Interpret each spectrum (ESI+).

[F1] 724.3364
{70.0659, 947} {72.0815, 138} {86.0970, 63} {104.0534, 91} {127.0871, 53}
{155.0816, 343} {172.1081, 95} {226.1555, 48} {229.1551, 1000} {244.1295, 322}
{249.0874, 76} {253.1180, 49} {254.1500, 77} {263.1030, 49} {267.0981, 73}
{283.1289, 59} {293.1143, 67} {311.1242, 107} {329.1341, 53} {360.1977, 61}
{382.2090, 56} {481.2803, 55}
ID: Best ion formula, uncertain: C32H50N7O10S+. Another ion of the same compound would help confirm this. Estimated probability 0.59. RT = 258 s.
Peak assignments: 311.1242 C14H19N2O6+; 283.1289 C13H19N2O5+; 267.0981 C12H15N2O5+; 263.1030 C13H15N2O4+; 254.1500 C12H20N3O3+; 253.1180 C12H17N2O4+; 249.0874 C12H13N2O4+; 244.1295 C10H18N3O4+; 229.1551 C11H21N2O3+; 226.1555 C11H20N3O2+; 172.1081 C7H14N3O2+; 155.0816 C7H11N2O2+; 127.0871 C6H11N2O+; 104.0534 C4H10NS+; 86.0970 C5H12N+; 72.0815 C4H10N+; 70.0659 C4H8N+

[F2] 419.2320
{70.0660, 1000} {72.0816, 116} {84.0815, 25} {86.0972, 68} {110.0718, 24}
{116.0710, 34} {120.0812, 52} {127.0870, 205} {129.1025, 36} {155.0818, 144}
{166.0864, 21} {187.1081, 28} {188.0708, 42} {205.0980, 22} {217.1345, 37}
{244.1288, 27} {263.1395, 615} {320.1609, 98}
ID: Best ion formula, uncertain: C18H35N4O5S+. This spectrum alone may not be enough to confirm it. Estimated probability 0.63. RT = 262 s.
Peak assignments: 188.0708 C11H10NO2+; 155.0818 C7H11N2O2+; 127.0870 C6H11N2O+; 120.0812 C8H10N+; 86.0972 C5H12N+; 72.0816 C4H10N+; 70.0660 C4H8N+

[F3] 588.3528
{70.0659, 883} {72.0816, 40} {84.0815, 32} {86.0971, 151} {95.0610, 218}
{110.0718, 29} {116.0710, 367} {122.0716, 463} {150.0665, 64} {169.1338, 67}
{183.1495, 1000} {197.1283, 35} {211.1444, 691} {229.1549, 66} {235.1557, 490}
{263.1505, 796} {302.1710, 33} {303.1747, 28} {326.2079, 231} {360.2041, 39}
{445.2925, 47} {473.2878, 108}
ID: Best ion formula, uncertain: C29H46N7O6+. This scan alone may not settle the call. Estimated probability 0.69. RT = 259 s.
Peak assignments: 473.2878 C24H37N6O4+; 445.2925 C23H37N6O3+; 326.2079 C16H28N3O4+; 235.1557 C12H19N4O+; 229.1549 C11H21N2O3+; 211.1444 C11H19N2O2+; 183.1495 C10H19N2O+; 169.1338 C9H17N2O+; 150.0665 C7H8N3O+; 122.0716 C6H8N3+; 116.0710 C5H10NO2+; 95.0610 C5H7N2+; 86.0971 C5H12N+; 70.0659 C4H8N+

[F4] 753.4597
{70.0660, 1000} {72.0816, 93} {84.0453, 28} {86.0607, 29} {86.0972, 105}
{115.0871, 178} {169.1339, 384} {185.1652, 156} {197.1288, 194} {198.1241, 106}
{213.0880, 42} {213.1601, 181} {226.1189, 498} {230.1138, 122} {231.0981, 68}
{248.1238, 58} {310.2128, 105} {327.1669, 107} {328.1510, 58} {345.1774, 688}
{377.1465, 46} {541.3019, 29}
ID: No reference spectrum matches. No confident formula. Small ions: 169.1339 C9H17N2O+, 115.0871 C5H11N2O+, 86.0972 C5H12N+, 72.0816 C4H10N+. RT = 261 s

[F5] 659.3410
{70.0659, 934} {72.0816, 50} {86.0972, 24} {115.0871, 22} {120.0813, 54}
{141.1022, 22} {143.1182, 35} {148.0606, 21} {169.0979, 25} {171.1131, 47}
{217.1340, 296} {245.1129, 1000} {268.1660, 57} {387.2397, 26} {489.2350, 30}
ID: [M+H]+ of C32H46N6O9; probably CC(NC(=O)C(N)C(C)C)C(=O)N1CCCC1C(=O)NC(Cc1ccccc1)C(=O)N1CCCC1C(=O)NC(CCC(=O)O)C(=O)O or a near isomer. Likely class: Carboxylic acids and derivatives. Estimated probability 0.74. RT = 262 s.
Chance of each structure for C32H46N6O9 [M+H]+: 0.74 CC(NC(=O)C(N)C(C)C)C(=O)N1CCCC1C(=O)NC(Cc1ccccc1)C(=O)N1CCCC1C(=O)NC(CCC(=O)O)C(=O)O; 0.26 other
Peak assignments: 268.1660 C13H22N3O3+; 217.1340 C13H17N2O+; 171.1131 C8H15N2O2+; 120.0813 C8H10N+; 72.0816 C4H10N+; 70.0659 C4H8N+

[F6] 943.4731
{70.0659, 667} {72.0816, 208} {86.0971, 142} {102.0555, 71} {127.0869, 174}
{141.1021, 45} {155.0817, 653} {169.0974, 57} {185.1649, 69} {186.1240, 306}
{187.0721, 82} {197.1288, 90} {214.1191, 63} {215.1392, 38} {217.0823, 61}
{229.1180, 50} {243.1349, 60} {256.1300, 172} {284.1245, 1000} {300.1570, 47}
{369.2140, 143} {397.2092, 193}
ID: Best ion formula, uncertain: C40H67N10O16+. Estimated probability 0.74. RT = 251 s.
Peak assignments: 284.1245 C12H18N3O5+; 256.1300 C11H18N3O4+; 229.1180 C10H17N2O4+; 217.0823 C8H13N2O5+; 214.1191 C9H16N3O3+; 197.1288 C10H17N2O2+; 187.0721 C7H11N2O4+; 186.1240 C8H16N3O2+; 185.1649 C10H21N2O+; 169.0974 C8H13N2O2+; 155.0817 C7H11N2O2+; 141.1021 C7H13N2O+; 127.0869 C6H11N2O+; 102.0555 C4H8NO2+; 86.0971 C5H12N+; 72.0816 C4H10N+; 70.0659 C4H8N+

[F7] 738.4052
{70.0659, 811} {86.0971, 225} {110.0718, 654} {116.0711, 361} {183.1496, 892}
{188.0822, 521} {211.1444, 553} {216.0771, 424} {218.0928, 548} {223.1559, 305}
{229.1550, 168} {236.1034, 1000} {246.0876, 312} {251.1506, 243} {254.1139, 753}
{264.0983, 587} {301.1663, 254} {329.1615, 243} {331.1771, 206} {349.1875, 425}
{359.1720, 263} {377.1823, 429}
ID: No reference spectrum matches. No confident formula. Small ions: 116.0711 C5H10NO2+, 110.0718 C5H8N3+, 86.0971 C5H12N+, 70.0659 C4H8N+. Often a marker: 110.0718 (histidine immonium), 86.0971 (leucine or isoleucine immonium), 70.0659 (proline immonium); isomers are possible. RT = 254 s

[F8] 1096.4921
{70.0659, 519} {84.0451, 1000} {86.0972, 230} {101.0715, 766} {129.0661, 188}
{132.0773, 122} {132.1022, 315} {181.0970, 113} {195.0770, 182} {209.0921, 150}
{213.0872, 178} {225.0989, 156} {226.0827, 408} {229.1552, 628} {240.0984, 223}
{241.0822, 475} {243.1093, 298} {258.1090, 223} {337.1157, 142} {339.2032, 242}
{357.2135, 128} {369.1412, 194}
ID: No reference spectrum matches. No confident formula. Small ions: 132.1022 C6H14NO2+, 129.0661 C5H9N2O2+, 101.0715 C4H9N2O+, 86.0972 C5H12N+, 84.0451 C4H6NO+, 70.0659 C4H8N+. Often a marker: 86.0972 (leucine or isoleucine immonium), 84.0451 (glutamate or glutamine fragment), 70.0659 (proline immonium); isomers are possible. RT = 252 s

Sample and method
Sample origin: Bacteroides thetaiotaomicron
Acquired on: Q Exactive
Preparation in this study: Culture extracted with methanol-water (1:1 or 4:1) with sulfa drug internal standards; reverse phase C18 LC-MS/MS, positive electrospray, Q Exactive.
Treatment: chemical mixture added
Strain: VPI-5482
Method: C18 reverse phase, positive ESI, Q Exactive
Extract: methanol-water 1:1
Time: 6 h
Project: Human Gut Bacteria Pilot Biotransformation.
Tags: biotransformation, hamburger
Repository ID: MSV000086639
